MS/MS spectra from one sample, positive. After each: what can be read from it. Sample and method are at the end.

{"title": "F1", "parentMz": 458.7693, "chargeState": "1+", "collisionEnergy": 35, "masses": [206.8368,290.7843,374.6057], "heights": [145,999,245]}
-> Reads as inorganic or metal-containing ion. A better scan would help confirm this. Observed at 11.4 min.

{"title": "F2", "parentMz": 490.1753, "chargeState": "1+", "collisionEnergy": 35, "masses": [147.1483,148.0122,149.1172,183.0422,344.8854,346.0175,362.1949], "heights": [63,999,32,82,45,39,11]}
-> Formula: undetermined. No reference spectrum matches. Observed at 12.1 min.

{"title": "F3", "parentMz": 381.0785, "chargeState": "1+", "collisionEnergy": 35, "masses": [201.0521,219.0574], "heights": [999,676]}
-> Reads as inorganic or metal-containing ion. A better scan would help confirm this. Observed at 12.9 min.

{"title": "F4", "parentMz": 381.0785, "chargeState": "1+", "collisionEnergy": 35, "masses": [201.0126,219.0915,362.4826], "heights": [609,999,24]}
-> Reads as inorganic or metal-containing ion. A better scan would help confirm this. Observed at 12.9 min.

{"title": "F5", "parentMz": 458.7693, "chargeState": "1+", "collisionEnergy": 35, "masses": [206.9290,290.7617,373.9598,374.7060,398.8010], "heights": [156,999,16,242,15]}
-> Reads as inorganic or metal-containing ion. Observed at 11.2 min.

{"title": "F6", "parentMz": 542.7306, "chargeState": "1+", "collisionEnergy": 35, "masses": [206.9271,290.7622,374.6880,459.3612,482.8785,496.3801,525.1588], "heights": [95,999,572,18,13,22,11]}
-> Reads as inorganic or metal-containing ion. Observed at 11.4 min.

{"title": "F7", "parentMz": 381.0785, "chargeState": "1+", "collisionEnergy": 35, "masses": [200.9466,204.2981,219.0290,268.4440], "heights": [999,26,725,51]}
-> Reads as inorganic or metal-containing ion. A better scan would help confirm this. Observed at 13.0 min.

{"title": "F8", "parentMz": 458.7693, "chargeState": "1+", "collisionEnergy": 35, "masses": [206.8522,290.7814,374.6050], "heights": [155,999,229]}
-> Reads as inorganic or metal-containing ion. Observed at 11.4 min.

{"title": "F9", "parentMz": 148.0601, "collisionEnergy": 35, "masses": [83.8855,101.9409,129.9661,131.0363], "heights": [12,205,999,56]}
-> Ion formula probably C5H10NO4+. Much of the strong signal is not assigned to this ion. Observed at 12.1 min.

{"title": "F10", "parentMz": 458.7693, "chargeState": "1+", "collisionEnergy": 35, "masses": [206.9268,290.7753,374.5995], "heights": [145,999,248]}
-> Reads as inorganic or metal-containing ion. A better scan would help confirm this. Observed at 11.3 min.

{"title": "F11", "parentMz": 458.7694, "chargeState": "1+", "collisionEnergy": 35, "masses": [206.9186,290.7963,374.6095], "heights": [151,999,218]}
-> Reads as inorganic or metal-containing ion. A better scan would help confirm this. Observed at 11.4 min.

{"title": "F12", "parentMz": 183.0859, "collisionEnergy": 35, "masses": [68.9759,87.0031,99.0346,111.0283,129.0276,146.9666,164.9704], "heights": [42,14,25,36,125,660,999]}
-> Ion formula probably C6H15O6+. Much of the strong signal is not assigned to this ion. The spectrum may be mixed. Observed at 12.3 min.

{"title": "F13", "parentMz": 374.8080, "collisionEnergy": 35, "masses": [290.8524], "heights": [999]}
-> Reads as inorganic or metal-containing ion. A better scan would help confirm this. Observed at 11.4 min.

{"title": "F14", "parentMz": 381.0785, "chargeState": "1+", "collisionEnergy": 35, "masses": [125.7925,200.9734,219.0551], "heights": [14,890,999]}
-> Reads as inorganic or metal-containing ion. A better scan would help confirm this. Observed at 12.9 min.

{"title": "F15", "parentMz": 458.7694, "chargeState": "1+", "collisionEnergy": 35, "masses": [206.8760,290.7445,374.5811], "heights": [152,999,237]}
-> Reads as inorganic or metal-containing ion. Observed at 11.4 min.

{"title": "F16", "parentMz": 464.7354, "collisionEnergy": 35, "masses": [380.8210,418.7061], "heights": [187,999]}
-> Reads as inorganic or metal-containing ion. A better scan would help confirm this. Observed at 11.3 min.

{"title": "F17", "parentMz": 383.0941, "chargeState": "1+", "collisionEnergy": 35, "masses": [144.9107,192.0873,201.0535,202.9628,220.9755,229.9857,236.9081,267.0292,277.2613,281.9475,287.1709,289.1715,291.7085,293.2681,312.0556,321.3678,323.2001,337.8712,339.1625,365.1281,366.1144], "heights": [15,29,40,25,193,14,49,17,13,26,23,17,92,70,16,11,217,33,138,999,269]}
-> Ion formula probably C12H24KO11+. This ion alone may not settle the call. Much of the strong signal is not assigned to this ion. Observed at 12.7 min.

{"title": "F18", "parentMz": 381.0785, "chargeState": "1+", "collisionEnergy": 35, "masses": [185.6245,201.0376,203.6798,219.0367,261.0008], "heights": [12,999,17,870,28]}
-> Reads as inorganic or metal-containing ion. A better scan would help confirm this. Observed at 12.9 min.

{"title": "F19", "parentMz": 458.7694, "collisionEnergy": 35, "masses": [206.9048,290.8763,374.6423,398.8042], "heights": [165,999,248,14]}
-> Reads as inorganic or metal-containing ion. A better scan would help confirm this. Observed at 11.3 min.

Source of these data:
Listed for the study as a whole: Petroselinum crispum, blank sample
Acquired on: LTQ-FT (Thermo Fisher Scientific)
Sample metadata: cultivar: Paramount; tissue: root; organism: Petroselinum crispum; treatment: cultivation shelf grown
Study: LC-MS analysis of parsley
Repository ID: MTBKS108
